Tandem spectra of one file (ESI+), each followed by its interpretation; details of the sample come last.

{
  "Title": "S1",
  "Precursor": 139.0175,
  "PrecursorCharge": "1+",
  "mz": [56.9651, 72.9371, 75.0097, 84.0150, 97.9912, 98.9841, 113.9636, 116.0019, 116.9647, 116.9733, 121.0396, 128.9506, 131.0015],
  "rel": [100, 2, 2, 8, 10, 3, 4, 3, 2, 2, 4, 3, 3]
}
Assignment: Reads as calcium adduct ion (CaC4H7N2O+). (p = 0.92). Retention 154 s.

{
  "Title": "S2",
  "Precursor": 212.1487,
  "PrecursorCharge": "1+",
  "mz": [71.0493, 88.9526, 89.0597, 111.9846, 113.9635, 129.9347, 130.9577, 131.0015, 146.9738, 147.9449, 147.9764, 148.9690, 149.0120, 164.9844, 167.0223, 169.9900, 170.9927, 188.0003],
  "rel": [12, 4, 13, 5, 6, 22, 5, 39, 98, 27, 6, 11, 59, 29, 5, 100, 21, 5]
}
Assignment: Unassigned. Retention 154 s.

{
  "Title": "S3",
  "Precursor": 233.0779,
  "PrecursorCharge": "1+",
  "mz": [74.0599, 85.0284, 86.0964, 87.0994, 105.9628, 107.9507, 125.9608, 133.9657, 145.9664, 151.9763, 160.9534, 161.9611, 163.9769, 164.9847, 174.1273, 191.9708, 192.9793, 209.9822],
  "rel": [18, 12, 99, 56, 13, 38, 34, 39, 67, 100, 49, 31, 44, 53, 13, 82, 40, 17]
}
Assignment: Reads as inorganic or metal-containing ion. A better scan would help confirm this. (p = 0.78). Retention 155 s.

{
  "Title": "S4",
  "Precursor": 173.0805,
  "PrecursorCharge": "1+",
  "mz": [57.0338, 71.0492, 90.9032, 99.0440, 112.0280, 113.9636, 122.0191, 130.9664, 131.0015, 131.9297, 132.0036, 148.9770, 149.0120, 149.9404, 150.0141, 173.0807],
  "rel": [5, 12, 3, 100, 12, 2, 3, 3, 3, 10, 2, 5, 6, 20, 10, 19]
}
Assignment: Ion formula probably C8H13O4+. This spectrum alone may not be enough to confirm it. (p = 0.71). Retention 156 s.
Candidates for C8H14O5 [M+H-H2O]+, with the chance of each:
  2,3-dihydroxypropyl 5-oxopentanoate, O=CCCCC(=O)OCC(O)CO, p=0.14
  other, p=0.86

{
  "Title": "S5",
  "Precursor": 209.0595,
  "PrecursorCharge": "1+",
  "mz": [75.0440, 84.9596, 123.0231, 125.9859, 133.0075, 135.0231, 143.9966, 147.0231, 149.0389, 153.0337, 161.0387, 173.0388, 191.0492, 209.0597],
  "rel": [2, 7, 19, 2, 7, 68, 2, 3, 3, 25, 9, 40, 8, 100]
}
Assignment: Precursor loses H2O to 191.0492, 2 H2O to 173.0388. Formula candidates: C14H9O2+ (73% of fragment height). Retention 156 s.

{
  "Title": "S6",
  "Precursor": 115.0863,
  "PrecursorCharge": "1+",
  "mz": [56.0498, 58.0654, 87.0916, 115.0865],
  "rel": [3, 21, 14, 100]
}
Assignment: Precursor loses CO to 87.0916. Peaks explained: 87.0916 C4H11N2+, 58.0654 C3H8N+, 56.0498 C3H6N+. Tentatively 1,3-Dimethyl-2-imidazolidinone, CN1CCN(C)C1=O (C5H10N2O, [M+H]+). (p = 0.68). Retention 158 s.
Candidates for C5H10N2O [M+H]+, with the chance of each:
  1,3-Dimethyl-2-imidazolidinone, CN1CCN(C)C1=O, p=0.68
  1-methylpiperazin-2-one, CN1CCNCC1=O, p=0.07
  other, p=0.25

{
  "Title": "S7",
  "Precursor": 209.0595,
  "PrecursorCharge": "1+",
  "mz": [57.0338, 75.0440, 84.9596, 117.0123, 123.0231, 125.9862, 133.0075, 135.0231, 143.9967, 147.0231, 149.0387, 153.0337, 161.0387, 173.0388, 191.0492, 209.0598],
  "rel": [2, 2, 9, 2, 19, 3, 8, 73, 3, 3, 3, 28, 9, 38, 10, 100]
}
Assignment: Precursor loses H2O to 191.0492, 2 H2O to 173.0388. Formula candidates: C14H9O2+ (70% of fragment height). Retention 162 s.

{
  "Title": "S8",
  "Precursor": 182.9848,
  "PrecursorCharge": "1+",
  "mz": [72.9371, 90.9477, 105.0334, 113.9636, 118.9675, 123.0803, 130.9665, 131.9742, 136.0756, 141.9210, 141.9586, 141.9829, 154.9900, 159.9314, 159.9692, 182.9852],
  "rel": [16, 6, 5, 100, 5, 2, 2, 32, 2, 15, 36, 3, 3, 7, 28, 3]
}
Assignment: Reads as inorganic or metal-containing ion. (p = 0.80). Retention 162 s.

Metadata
Source: Nasua nasua
Acquired on: Q Exactive
Study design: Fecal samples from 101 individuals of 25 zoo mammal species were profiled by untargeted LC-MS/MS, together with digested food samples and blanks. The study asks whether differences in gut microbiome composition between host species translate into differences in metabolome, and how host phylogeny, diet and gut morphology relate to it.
Extract: 50% methanol
Method: LC-MS/MS, Q Exactive, DDA
Material: feces
Project: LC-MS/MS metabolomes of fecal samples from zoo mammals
